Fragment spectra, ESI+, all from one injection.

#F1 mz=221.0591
107.061 38 C6H7N2+ (C4H3ClN2 lost)
108.069 95
109.072 11
159.078 15
169.063 12
170.070 14 C10H8N3+ (H2ClN lost)
185.082 100 C10H9N4+ (HCl lost)
186.089 100
187.092 22
221.057 30 C10H10ClN4+ (precursor)
Assignment: Likely formula C10H9ClN4 ([M+H]+, ion C10H10ClN4+). Eluted at 39 s.
Possible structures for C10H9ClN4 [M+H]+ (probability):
4-N-(6-chloropyridazin-3-yl)benzene-1,4-diamine, Nc1ccc(Nc2ccc(Cl)nn2)cc1, p=0.27
4-N-(5-chloropyrimidin-2-yl)benzene-1,4-diamine, Nc1ccc(Nc2ncc(Cl)cn2)cc1, p=0.04
Nc1ccc(Nc2nccc(Cl)n2)cc1 (in silico), p=0.03
none of these, p=0.66

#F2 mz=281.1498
91.055 11 C7H7+ (C7H14N2O4 lost)
113.106 12
119.050 47 C8H7O+ (C6H14N2O3 lost)
123.079 60 C8H11O+ (C6H10N2O3 lost)
136.075 100 C8H10NO+ (C6H11NO3 lost)
137.083 14
141.103 15 C7H13N2O+ (C7H8O3 lost)
148.035 11
149.022 13 C8H5O3+ (C6H16N2O lost)
215.136 12
Assignment: Likely formula C14H20N2O4 ([M+H]+, ion C14H21N2O4+). Eluted at 40 s.

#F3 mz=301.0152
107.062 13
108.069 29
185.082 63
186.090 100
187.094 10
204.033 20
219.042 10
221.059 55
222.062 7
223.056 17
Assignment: Candidate ion formulas, none certain: C10H10ClN4O3S+ (73% of fragment height). Neutral losses: SO3 to 221.059. Eluted at 40 s.

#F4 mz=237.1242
103.056 37
120.082 100 C8H10N+ (C4H7NO3 lost)
121.085 34
131.002 14
146.056 13
156.007 22
160.077 14
165.007 23
168.927 13
219.045 19
Assignment: Likely formula C12H16N2O3 ([M+H]+, ion C12H17N2O3+). A better scan would help confirm this. Eluted at 46 s.
Possible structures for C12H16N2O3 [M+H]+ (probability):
2-(ethylcarbamoylamino)-3-phenylpropanoic acid, CCNC(=O)NC(Cc1ccccc1)C(=O)O, p=0.14
beta-Ala-Phe, NCCC(=O)NC(Cc1ccccc1)C(=O)O, p=0.06
none of these, p=0.80

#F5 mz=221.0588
107.061 22 C6H7N2+ (C4H3ClN2 lost)
108.069 67
109.073 12
158.069 6
159.079 7
169.064 7
185.082 100 C10H9N4+ (HCl lost)
186.090 90
187.091 10
221.059 23 C10H10ClN4+ (precursor)
Assignment: Likely formula C10H9ClN4 ([M+H]+, ion C10H10ClN4+). A better scan would help confirm this. Eluted at 64 s.
Possible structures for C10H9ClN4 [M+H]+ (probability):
4-N-(6-chloropyridazin-3-yl)benzene-1,4-diamine, Nc1ccc(Nc2ccc(Cl)nn2)cc1, p=0.26
4-N-(5-chloropyrimidin-2-yl)benzene-1,4-diamine, Nc1ccc(Nc2ncc(Cl)cn2)cc1, p=0.04
Nc1ccc(Nc2nccc(Cl)n2)cc1 (in silico), p=0.03
none of these, p=0.67

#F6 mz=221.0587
107.062 32
108.068 81
109.070 15
120.083 10
159.076 10
169.066 17
170.072 20 C10H8N3+ (H2ClN lost)
185.083 100 C10H9N4+ (HCl lost)
186.090 95
221.057 31 C10H10ClN4+ (precursor)
Assignment: Likely formula C10H9ClN4 ([M+H]+, ion C10H10ClN4+). A better scan would help confirm this. Eluted at 71 s.
Possible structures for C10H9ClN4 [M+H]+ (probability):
4-N-(6-chloropyridazin-3-yl)benzene-1,4-diamine, Nc1ccc(Nc2ccc(Cl)nn2)cc1, p=0.26
4-N-(5-chloropyrimidin-2-yl)benzene-1,4-diamine, Nc1ccc(Nc2ncc(Cl)cn2)cc1, p=0.04
Nc1ccc(Nc2nccc(Cl)n2)cc1 (in silico), p=0.03
none of these, p=0.67

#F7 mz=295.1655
91.053 15 C7H7+
101.072 10 C4H9N2O+ (C11H14O3 lost)
117.962 13
119.051 20 C8H7O+ (C7H16N2O3 lost)
120.080 32 C8H10N+ (C7H13NO4 lost)
124.117 10
136.075 100 C8H10NO+ (C7H13NO3 lost)
137.084 18
140.091 10
166.088 27
Assignment: Likely H-Tyr-Leu-OH, CC(C)CC(NC(=O)C(N)Cc1ccc(O)cc1)C(=O)O or a close isomer (C15H22N2O4, [M+H]+). Eluted at 93 s.

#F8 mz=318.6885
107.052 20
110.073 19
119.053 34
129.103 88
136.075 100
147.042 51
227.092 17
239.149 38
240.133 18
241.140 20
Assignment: No annotation. Eluted at 106 s.

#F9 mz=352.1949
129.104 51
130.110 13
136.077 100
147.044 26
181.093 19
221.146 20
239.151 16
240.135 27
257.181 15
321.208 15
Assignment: Fragments with one fitting formula: 129.104 C6H13N2O+. Eluted at 117 s.

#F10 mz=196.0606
108.046 56
109.048 8
110.061 9 C6H8NO+ (C3H2O3 lost)
135.049 10
136.040 100 C7H6NO2+ (C2H4O2 lost)
137.021 7
137.044 10
158.007 6
178.051 35 C9H8NO3+ (H2O lost)
179.055 6
Assignment: [M+H]+ of C9H9NO4: N-Acetyl Mesalazine, CC(=O)Nc1ccc(O)c(C(=O)O)c1. A better scan would help confirm this. Eluted at 129 s.
Possible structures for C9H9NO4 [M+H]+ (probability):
N-Acetyl Mesalazine, CC(=O)Nc1ccc(O)c(C(=O)O)c1, p=0.91
none of these, p=0.09

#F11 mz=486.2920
157.095 14
185.094 25 C8H13N2O3+
185.165 41 C10H21N2O+
187.108 100 C8H15N2O3+
187.138 12
201.120 11
213.159 15 C11H21N2O2+
234.002 11
272.051 10 C9H10N3O7+
274.143 39
Assignment: Likely formula C22H39N5O7 ([M+H]+, ion C22H40N5O7+). A better scan would help confirm this. Eluted at 132 s.
Possible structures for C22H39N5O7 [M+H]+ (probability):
CC(C)CC(NC(=O)C(N)C(C)C)C(=O)NC(CO)C(=O)N1CCCC1C(=O)NC(C)C(=O)O, p=0.28
CCC(C)C(NC(=O)C(N)C(C)C)C(=O)NC(CO)C(=O)N1CCCC1C(=O)NC(C)C(=O)O (in silico), p=0.04
none of these, p=0.68

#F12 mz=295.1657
65.090 10
91.056 15
115.962 14
119.050 32 C8H7O+ (C7H16N2O3 lost)
136.076 100 C8H10NO+ (C7H13NO3 lost)
137.085 12
146.003 10
147.042 17
161.000 13
195.768 11
Assignment: Ion formula probably C15H23N2O4+. Eluted at 133 s.

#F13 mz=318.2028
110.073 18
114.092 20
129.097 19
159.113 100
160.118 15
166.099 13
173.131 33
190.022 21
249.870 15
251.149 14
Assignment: Ion formula probably C14H28N3O5+. A better scan would help confirm this. Much of the strong signal is not assigned to this ion. Eluted at 137 s.

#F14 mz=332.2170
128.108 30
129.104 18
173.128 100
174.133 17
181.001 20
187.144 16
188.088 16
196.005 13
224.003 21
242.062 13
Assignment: Composition C15H30N3O5+; not identified further. A better scan would help confirm this. Eluted at 143 s.

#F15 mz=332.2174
101.071 19 C4H9N2O+
110.097 12 C7H12N+
120.082 12 C8H10N+
128.107 32 C7H14NO+
142.120 19
173.127 100 C8H17N2O2+ (C7H13NO3 lost)
174.133 17
187.143 24 C9H19N2O2+ (C6H11NO3 lost)
201.123 13 C9H17N2O3+ (C6H13NO2 lost)
231.168 12
Assignment: Likely formula C15H29N3O5 ([M+H]+, ion C15H30N3O5+). A better scan would help confirm this. Eluted at 151 s.

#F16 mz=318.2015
114.092 22 C6H12NO+
120.088 15
128.108 22 C7H14NO+ (C7H14N2O4 lost)
159.112 100 C7H15N2O2+ (C7H13NO3 lost)
171.066 12 C8H11O4+ (C6H17N3O lost)
173.128 96 C8H17N2O2+ (C6H11NO3 lost)
185.162 14
193.135 14 C11H17N2O+ (C3H11NO4 lost)
227.086 15
228.172 14
Assignment: Likely formula C14H27N3O5 ([M+H]+, ion C14H28N3O5+). A better scan would help confirm this. Eluted at 152 s.

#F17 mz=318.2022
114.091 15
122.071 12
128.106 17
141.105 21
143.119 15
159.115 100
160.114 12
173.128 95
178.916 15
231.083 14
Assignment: Ion formula probably C14H28N3O5+. A better scan would help confirm this. Eluted at 153 s.

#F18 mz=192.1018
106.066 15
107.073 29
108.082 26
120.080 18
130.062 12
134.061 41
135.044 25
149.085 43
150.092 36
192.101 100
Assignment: Composition C11H14NO2+; not identified further. Eluted at 156 s.

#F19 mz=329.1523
103.054 13 C8H7+
120.081 100 C8H10N+
121.084 13
129.101 16 C6H13N2O+
136.079 19 C5H14NOS+ (C10H11NO3 lost)
173.130 31 C8H17N2O2+ (C7H8O2S lost)
187.141 19
215.992 14
226.894 13
228.096 13
Assignment: Ion formula probably C15H25N2O4S+. Eluted at 158 s.

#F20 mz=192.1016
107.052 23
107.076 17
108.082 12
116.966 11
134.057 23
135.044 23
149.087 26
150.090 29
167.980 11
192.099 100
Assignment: Fragments with one fitting formula: 108.082 C7H10N+. Eluted at 161 s.

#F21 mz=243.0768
103.055 16 C8H7+ (C5H4N2O3 lost)
115.053 16
152.052 17
156.084 15
169.079 19
170.062 54 C11H8NO+ (C2H3NO2 lost)
179.063 17
197.073 98 C12H9N2O+ (CH2O2 lost)
198.072 14
215.083 100 C12H11N2O2+ (CO lost)
Assignment: Likely formula C13H10N2O3 ([M+H]+, ion C13H11N2O3+). A better scan would help confirm this. Eluted at 165 s.

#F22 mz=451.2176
120.081 35 C8H10N+
130.047 7
144.082 11 C10H10N+
199.108 11 C9H15N2O3+
200.108 8 C13H14NO+
207.112 62 C11H15N2O2+
208.117 19
217.118 100 C9H17N2O4+
218.125 20
279.129 8 C9H19N4O6+ (C12H12O lost)
Assignment: Likely formula C21H30N4O7 ([M+H]+, ion C21H31N4O7+). A better scan would help confirm this. Eluted at 172 s.
Possible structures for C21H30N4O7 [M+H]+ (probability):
CC(O)C(NC(=O)C1CCCN1C(=O)C(Cc1ccccc1)NC(=O)C(N)CO)C(=O)O (in silico), p=0.19
none of these, p=0.81

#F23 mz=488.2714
132.102 28 C6H14NO2+
141.067 18 C6H9N2O2+
143.119 72 C7H15N2O+
159.076 82 C6H11N2O3+
171.113 64 C8H15N2O2+
183.070 19
185.127 24
187.072 100 C7H11N2O4+
203.136 44
286.139 59 C12H20N3O5+
Assignment: Likely formula C21H37N5O8 ([M+H]+, ion C21H38N5O8+). A better scan would help confirm this. Eluted at 174 s.

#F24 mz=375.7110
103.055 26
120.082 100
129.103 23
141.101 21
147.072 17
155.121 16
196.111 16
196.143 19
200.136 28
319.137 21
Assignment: Fragments with one fitting formula: 120.082 C8H10N+, 103.055 C8H7+. Often a marker: 120.082 (phenylalanine immonium); isomers are possible. Eluted at 184 s.

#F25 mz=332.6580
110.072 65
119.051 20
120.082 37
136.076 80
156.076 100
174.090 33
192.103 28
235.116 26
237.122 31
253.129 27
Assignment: Unassigned. Eluted at 185 s.

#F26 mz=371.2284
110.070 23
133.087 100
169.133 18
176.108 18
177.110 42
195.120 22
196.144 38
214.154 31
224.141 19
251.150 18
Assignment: Composition C16H35O9+; not identified further. A better scan would help confirm this. Much of the strong signal is not assigned to this ion. Eluted at 191 s.

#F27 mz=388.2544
120.080 8
133.087 100 C6H13O3+ (piece *CCOCCOCCO)
134.089 11
136.075 8
177.112 53 C8H17O4+ (piece *CCOCCOCCOCCO)
221.137 11
239.146 11
283.175 8 C12H27O7+ (piece *OCCOCCOCCOCCOCCOCCO)
371.227 18 C16H35O9+ (NH3 lost)
372.231 10
Assignment: Likely Octaethylene glycol, OCCOCCOCCOCCOCCOCCOCCOCCO (C16H34O9, [M+NH4]+). Eluted at 192 s.
Possible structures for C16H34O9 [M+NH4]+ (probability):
Octaethylene glycol, OCCOCCOCCOCCOCCOCCOCCOCCO, p=0.84
none of these, p=0.16

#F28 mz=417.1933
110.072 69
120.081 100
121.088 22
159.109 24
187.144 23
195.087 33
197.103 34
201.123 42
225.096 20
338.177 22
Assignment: Fragments with one fitting formula: 120.081 C8H10N+. Often a marker: 120.081 (phenylalanine immonium); isomers are possible. Eluted at 195 s.

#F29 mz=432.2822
89.062 5
120.082 5
133.087 100 C6H13O3+ (piece *CCOCCOCCO)
134.089 12
175.098 5 C8H15O4+
177.113 47 C8H17O4+ (piece *CCOCCOCCOCCO)
221.138 10 C10H21O5+ (piece *CCOCCOCCOCCOCCO)
227.104 8
371.228 7 C16H35O9+ (piece *OCCOCCOCCOCCOCCOCCOCCOCCO)
415.256 20 C18H39O10+ (NH3 lost)
Assignment: Likely Nonaethylene glycol, OCCOCCOCCOCCOCCOCCOCCOCCOCCO (C18H38O10, [M+NH4]+). Likely class: Organooxygen compounds. Eluted at 207 s.
Possible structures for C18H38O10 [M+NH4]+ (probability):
Nonaethylene glycol, OCCOCCOCCOCCOCCOCCOCCOCCOCCO, p=0.87
none of these, p=0.13

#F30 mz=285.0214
92.051 15 C6H6N+ (piece *c1ccc(N)cc1)
108.046 100 C6H6NO+ (C4H4ClN3OS lost)
109.048 6
130.018 15
156.012 77 C6H6NO2S+ (piece *S(=O)(=O)c1ccc(N)cc1)
157.015 6
Assignment: Likely Sulfachloropyridazine, Nc1ccc(S(=O)(=O)Nc2ccc(Cl)nn2)cc1 (C10H9ClN4O2S, [M+H]+). Likely class: Benzene and substituted derivatives. Eluted at 217 s.
Possible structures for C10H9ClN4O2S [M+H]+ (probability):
Sulfachloropyridazine, Nc1ccc(S(=O)(=O)Nc2ccc(Cl)nn2)cc1, p=0.90
Sulfaclozine, Nc1ccc(S(=O)(=O)Nc2cncc(Cl)n2)cc1, p=0.04
none of these, p=0.06

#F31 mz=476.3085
89.063 4
131.071 5 C6H11O3+
133.086 100 C6H13O3+ (piece *CCOCCOCCO)
134.090 6
177.113 52 C8H17O4+ (piece *CCOCCOCCOCCO)
178.115 6
221.140 14 C10H21O5+ (piece *CCOCCOCCOCCOCCO)
249.117 5
459.280 21 C20H43O11+ (NH3 lost)
Assignment: Likely decaethylene glycol, OCCOCCOCCOCCOCCOCCOCCOCCOCCOCCO (C20H42O11, [M+NH4]+). Likely class: Organooxygen compounds. Eluted at 219 s.
Possible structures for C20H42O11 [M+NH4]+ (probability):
decaethylene glycol, OCCOCCOCCOCCOCCOCCOCCOCCOCCOCCO, p=0.85
none of these, p=0.15

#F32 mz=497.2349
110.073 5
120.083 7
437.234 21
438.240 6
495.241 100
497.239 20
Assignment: Composition C20H42KO11+; not identified further. Another ion of the same compound would help confirm this. Much of the strong signal is not assigned to this ion. Eluted at 221 s.

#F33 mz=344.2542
120.082 8 C8H10N+
129.101 7 C6H13N2O+
173.130 16
185.164 22 C10H21N2O+ (C7H13NO3 lost)
199.180 100 C11H23N2O+ (C6H11NO3 lost)
200.183 11
227.176 8 C12H23N2O2+ (C5H11NO2 lost)
231.170 56 C11H23N2O3+ (C6H11NO lost)
232.171 10
245.188 9
Assignment: Likely formula C17H33N3O4 ([M+H]+, ion C17H34N3O4+). Eluted at 226 s.
Possible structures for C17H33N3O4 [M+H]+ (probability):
Leu-Leu-Val, CC(C)CC(N)C(=O)NC(CC(C)C)C(=O)NC(C(=O)O)C(C)C, p=0.08
Ile-Leu-Val, CCC(C)C(N)C(=O)NC(CC(C)C)C(=O)NC(C(=O)O)C(C)C, p=0.03
none of these, p=0.89

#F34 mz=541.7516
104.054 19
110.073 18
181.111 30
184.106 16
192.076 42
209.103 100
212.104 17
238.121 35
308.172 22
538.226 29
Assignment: Unknown. Eluted at 227 s.

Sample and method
Sample origin: Homo sapiens
Acquired on: maXis
Study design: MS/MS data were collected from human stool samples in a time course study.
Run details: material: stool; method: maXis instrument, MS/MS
Project: Human Stool Study from Human Stool
